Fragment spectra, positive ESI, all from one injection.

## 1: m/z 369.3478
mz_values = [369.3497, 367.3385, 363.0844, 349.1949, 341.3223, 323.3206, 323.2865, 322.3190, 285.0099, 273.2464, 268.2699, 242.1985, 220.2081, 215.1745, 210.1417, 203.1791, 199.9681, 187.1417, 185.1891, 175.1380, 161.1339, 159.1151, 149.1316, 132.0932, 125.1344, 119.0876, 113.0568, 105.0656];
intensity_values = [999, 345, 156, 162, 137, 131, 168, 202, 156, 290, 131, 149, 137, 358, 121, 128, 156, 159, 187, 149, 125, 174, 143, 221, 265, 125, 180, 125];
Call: Ion formula probably C27H45+. This scan alone may not settle the call. Some main peaks are unassigned, so the spectrum may be mixed. Elutes at 8.8 min.

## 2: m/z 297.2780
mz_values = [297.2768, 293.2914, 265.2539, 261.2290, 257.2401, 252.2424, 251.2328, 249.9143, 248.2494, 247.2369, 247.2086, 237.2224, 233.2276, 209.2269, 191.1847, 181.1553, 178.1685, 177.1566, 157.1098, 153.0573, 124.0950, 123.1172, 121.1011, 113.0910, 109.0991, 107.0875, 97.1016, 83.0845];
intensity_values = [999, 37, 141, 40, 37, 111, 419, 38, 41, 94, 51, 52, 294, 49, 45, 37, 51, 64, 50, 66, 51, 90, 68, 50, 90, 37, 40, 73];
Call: Ion formula C19H37O2+; adduct and structure open. Elutes at 8.6 min.

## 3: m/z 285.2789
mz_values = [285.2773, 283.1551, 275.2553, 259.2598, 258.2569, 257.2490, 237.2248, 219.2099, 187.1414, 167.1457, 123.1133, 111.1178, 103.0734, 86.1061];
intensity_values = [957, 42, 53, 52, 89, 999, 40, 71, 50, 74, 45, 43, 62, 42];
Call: [M+H]+ of C18H36O2; a weak lead is ethyl hexadecanoate, CCCCCCCCCCCCCCCC(=O)OCC or something close to it. Elutes at 8.8 min.
Assigned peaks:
  285.2773 = C18H37O2+ precursor
  257.2490 = C16H33O2+ (loss of C2H4)
  219.2099 = C16H27+ (loss of C2H10O2)
  111.1178 = C8H15+ (loss of C10H22O2)
Candidates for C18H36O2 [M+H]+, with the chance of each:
  ethyl hexadecanoate, CCCCCCCCCCCCCCCC(=O)OCC, p=0.69
  not listed, p=0.31

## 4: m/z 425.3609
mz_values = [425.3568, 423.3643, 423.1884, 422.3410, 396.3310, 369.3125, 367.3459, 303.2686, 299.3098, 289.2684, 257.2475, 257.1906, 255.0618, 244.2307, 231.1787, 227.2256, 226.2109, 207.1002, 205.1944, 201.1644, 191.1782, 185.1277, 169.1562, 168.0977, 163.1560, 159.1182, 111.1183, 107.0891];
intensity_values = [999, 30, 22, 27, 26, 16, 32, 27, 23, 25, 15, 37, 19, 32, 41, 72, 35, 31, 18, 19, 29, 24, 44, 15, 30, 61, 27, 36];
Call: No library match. Formula: undetermined. Small ions: 163.1560 C6H19N4O+, 159.1182 C12H15+. Elutes at 8.6 min.

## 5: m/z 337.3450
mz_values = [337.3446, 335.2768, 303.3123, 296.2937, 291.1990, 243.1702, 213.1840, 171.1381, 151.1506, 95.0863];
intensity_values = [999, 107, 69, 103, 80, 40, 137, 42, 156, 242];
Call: Ion formula probably C23H45O+. Another ion of the same compound would help confirm this. Elutes at 8.7 min.

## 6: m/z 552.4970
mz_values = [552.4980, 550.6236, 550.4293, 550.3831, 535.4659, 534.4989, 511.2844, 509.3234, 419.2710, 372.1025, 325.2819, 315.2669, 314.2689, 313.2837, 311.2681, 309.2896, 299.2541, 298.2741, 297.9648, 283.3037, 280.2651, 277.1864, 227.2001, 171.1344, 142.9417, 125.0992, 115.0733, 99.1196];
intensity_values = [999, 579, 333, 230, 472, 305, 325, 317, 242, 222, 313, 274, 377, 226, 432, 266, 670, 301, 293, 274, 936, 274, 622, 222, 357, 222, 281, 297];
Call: Ion formula probably C34H66NO4+. Some main peaks are unassigned, so the spectrum may be mixed. Elutes at 8.7 min.

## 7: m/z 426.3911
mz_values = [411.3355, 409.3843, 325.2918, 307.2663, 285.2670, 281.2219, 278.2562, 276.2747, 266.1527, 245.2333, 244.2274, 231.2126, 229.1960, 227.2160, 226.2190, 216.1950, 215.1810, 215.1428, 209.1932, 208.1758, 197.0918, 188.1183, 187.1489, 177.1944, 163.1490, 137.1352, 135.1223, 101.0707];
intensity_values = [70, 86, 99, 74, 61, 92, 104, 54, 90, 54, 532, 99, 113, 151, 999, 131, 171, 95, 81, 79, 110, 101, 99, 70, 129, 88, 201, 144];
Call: Ion formula probably C26H52NO3+. This scan alone may not settle the call. Elutes at 8.7 min.

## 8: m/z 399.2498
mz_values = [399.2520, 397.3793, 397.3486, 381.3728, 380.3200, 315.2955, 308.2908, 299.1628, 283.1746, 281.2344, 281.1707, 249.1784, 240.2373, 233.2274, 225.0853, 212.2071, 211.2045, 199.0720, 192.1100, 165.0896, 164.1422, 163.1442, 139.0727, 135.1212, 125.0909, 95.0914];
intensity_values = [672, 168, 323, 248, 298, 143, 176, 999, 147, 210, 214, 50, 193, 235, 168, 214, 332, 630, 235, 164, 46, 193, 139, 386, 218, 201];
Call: C18H40O7P+; most likely C18H39O7P as [M+H]+. No structure assigned. Elutes at 8.9 min.

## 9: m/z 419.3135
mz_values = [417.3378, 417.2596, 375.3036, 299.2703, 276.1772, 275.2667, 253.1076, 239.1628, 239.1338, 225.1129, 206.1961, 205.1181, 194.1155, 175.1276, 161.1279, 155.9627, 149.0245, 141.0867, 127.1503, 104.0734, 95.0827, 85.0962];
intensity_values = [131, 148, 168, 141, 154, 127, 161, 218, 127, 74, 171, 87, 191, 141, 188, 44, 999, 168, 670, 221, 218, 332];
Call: C26H43O4+; most likely C26H42O4 as [M+H]+. No structure assigned. Some main peaks are unassigned, so the spectrum may be mixed. Elutes at 8.8 min.

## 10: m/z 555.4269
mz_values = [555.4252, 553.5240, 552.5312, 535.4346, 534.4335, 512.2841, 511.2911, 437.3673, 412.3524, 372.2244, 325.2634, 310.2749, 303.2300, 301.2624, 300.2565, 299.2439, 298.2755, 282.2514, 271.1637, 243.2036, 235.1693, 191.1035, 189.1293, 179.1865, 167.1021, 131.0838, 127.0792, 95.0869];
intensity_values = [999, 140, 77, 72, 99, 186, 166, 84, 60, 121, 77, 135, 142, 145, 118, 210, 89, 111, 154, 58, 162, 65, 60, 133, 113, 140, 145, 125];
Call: Ion formula probably C30H60NaO7+. Another ion of the same compound would help confirm this. Elutes at 8.7 min.

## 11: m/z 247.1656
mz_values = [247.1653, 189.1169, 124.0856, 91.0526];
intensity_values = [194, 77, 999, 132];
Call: Ion formula C12H19N6+; adduct and structure open. This scan alone may not settle the call. Elutes at 8.7 min.
Assigned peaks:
  247.1653 = C12H19N6+ precursor
  124.0856 = C6H10N3+ (loss of C6H9N3)

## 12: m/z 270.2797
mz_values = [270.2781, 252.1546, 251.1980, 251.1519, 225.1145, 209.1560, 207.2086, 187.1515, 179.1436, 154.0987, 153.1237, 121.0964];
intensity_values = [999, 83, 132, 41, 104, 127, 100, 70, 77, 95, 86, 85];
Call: Ion formula probably C17H36NO+. This scan alone may not settle the call. Elutes at 8.7 min.

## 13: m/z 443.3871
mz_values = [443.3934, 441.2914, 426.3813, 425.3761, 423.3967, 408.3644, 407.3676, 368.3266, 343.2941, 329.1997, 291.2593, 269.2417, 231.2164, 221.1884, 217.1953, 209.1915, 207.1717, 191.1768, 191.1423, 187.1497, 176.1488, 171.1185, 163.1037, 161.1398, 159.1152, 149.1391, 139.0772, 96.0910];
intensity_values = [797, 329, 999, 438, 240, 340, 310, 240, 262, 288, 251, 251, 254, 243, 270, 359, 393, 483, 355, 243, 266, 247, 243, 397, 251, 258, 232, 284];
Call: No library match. Formula candidates: C25H51N2O4+ 0.10. Neutral losses: H2O to 425.3761, 2 H2O to 407.3676. Small ions: 161.1398 C6H17N4O+, 149.1391 C5H17N4O+. Elutes at 8.7 min.

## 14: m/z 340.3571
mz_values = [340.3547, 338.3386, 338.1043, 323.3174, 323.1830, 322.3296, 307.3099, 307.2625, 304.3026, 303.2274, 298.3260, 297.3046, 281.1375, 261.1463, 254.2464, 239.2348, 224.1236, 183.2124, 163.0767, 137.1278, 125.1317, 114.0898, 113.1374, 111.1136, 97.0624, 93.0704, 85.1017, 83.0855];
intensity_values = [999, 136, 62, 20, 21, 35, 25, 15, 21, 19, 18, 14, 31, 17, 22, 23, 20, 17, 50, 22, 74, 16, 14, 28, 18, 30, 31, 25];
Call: Ion formula probably C22H46NO+. Elutes at 8.7 min.

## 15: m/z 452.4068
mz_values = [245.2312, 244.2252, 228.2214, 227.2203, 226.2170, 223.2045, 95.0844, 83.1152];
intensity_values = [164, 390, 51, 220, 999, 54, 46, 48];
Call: Ion formula probably C28H54NO3+. This scan alone may not settle the call. Elutes at 8.8 min.
Assigned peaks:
  244.2252 = C14H30NO2+
  226.2170 = C14H28NO+
  223.2045 = C15H27O+
  95.0844 = C7H11+

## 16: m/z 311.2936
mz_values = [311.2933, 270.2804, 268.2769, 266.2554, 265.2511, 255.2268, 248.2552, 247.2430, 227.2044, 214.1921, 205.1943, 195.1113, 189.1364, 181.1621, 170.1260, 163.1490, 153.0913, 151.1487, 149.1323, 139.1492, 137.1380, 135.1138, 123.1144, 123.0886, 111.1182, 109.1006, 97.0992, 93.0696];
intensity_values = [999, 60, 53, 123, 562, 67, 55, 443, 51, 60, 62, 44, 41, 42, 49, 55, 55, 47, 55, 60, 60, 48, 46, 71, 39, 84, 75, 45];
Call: C20H39O2+; most likely C20H38O2 as [M+H]+. No structure assigned. Elutes at 8.8 min.
Assigned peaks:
  311.2933 = C20H39O2+ precursor
  265.2511 = C18H33O+ (loss of C2H6O)
  247.2430 = C18H31+ (loss of C2H8O2)
  163.1490 = C12H19+ (loss of C8H20O2)
  151.1487 = C11H19+ (loss of C9H20O2)
  149.1323 = C11H17+ (loss of C9H22O2)
  139.1492 = C10H19+ (loss of C10H20O2)
  109.1006 = C8H13+
  93.0696 = C7H9+

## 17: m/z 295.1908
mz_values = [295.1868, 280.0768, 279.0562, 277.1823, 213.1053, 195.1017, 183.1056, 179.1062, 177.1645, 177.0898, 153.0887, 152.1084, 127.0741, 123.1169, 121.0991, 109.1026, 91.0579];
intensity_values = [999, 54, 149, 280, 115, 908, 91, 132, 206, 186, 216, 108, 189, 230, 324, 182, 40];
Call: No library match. Formula: undetermined. Neutral losses: H2O to 277.1823. Small ions: 123.1169 C9H15+. Elutes at 8.7 min.

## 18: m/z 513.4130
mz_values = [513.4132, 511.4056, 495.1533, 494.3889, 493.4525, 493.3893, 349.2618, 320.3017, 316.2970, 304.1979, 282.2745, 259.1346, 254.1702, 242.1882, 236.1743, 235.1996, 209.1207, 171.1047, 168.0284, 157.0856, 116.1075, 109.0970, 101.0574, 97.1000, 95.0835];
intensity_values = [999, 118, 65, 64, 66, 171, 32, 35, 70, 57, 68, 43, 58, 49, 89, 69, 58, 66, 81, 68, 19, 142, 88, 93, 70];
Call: Ion formula probably C28H58NaO6+. Another ion of the same compound would help confirm this. Elutes at 8.6 min.

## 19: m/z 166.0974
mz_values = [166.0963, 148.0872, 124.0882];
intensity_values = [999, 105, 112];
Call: Ion formula probably C8H12N3O+. Elutes at 8.7 min.

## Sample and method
Sample origin: Homo sapiens
Acquired on: maXis
Preparation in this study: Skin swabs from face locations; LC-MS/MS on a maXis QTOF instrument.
Sample metadata: material: facial skin swab; time: day 1, 24 hours after first use; treatment: Colgate facial cleanser
Project: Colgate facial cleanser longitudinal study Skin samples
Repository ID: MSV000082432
